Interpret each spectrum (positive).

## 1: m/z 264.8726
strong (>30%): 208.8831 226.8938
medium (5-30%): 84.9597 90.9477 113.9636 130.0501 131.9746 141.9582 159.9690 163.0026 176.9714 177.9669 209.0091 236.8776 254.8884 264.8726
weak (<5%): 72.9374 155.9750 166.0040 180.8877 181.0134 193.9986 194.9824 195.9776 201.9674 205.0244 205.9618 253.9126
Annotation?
Reads as inorganic or metal-containing ion. Estimated probability 0.80. tR 12.2 min.

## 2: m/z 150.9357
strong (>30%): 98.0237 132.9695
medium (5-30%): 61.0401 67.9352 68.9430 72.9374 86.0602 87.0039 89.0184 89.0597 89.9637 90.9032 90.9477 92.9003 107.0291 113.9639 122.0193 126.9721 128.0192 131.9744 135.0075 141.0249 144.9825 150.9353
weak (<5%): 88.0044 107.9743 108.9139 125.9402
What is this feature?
Reads as inorganic or metal-containing ion. Estimated probability 0.65. tR 12.4 min.

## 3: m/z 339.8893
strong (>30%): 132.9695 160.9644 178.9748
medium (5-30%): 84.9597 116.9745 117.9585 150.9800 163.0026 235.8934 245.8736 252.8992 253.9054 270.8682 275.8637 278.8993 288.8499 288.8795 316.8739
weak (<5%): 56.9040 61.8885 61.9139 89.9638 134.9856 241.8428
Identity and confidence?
Tentative composition C10H4ClKNO4S2+. Estimated probability 0.51. tR 12.3 min.
Peaks: 89.9638: CNO2S+

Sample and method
Species: Homo sapiens
MS platform: Q Exactive
This injection: material: urine; method: C18 RP-UHPLC, positive mode, Q Exactive
Dataset: IIN - Seed Urine Data
